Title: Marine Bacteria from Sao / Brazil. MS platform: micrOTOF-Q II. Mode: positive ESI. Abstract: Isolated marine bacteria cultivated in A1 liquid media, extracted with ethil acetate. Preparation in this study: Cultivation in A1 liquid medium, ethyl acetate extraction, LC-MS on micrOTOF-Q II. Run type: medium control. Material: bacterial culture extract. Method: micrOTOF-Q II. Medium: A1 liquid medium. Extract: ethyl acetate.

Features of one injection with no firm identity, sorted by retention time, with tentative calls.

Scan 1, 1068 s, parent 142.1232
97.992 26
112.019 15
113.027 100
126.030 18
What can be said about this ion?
Ion formula C8H16NO+; adduct and structure open. Much of the strong signal is not assigned to this ion.

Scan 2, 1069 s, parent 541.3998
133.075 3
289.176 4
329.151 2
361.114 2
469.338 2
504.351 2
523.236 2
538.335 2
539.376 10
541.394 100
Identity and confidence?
Ion formula C31H54N2NaO4+; adduct and structure open. This ion alone may not settle the call.

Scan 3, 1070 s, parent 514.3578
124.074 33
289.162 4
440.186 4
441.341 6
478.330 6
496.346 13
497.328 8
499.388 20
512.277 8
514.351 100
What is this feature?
Losses from the precursor: NH3 to 497.328, 2 H2O to 478.330.

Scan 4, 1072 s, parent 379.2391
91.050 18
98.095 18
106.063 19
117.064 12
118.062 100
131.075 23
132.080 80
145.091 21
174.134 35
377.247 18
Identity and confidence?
Small ions: 117.064 C4H9N2O2+, 98.095 C6H12N+.

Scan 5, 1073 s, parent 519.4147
288.081 11
466.204 13
483.392 100 C31H51N2O2+ loss of 2 H2O
484.393 27
499.388 33
500.393 11
501.401 53 C31H53N2O3+ loss of H2O
502.397 23
517.231 11
517.394 16
Best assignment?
C31H55N2O4+; most likely C31H54N2O4 as [M+H]+. No structure assigned. Likely class: Steroids and steroid derivatives. A better scan would help confirm this.
Possible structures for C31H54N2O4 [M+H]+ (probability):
- CC(=O)NCCCCCNC(=O)CCC(C)C1CCC2C3CCC4CC(O)CCC4(C)C3CC(O)C12C (in silico) 0.13
- not listed 0.87

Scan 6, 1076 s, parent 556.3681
107.077 11
120.077 16
337.250 38 C24H33O+
338.261 9
502.330 100 C33H44NO3+ loss of 3 H2O
503.331 31
504.337 12
520.342 24 C33H46NO4+ loss of 2 H2O
521.325 8 C33H45O5+ loss of H2O + NH3
554.284 12
Annotation?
C33H50NO6+; most likely C33H49NO6 as [M+H]+. No structure assigned. Likely class: Steroids and steroid derivatives.
Possible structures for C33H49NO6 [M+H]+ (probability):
- Phe-CA, CC(CCC(=O)NC(Cc1ccccc1)C(=O)O)C1CCC2C3C(O)CC4CC(O)CCC4(C)C3CC(O)C12C 0.19
- CCOC(=O)c1ccc(NC(=O)CCC(C)C2CCC3C4C(O)CC5CC(O)CCC5(C)C4CC(O)C23C)cc1 0.11
- CCOC(=O)c1cccc(NC(=O)CCC(C)C2CCC3C4C(O)CC5CC(O)CCC5(C)C4CC(O)C23C)c1 0.06
- COC(=O)C(NC(=O)CCC(C)C1CCC2C3C(O)CC4CC(O)CCC4(C)C3CC(O)C12C)c1ccccc1 0.04
- not listed 0.60

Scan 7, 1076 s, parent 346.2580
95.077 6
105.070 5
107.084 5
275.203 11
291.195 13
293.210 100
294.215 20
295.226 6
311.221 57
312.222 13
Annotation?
Tentative formulas, best first: C18H36NO5+ (score 0.24, explains 55%).

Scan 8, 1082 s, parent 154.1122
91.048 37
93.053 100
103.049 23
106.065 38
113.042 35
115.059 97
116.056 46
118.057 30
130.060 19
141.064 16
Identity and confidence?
Unknown.
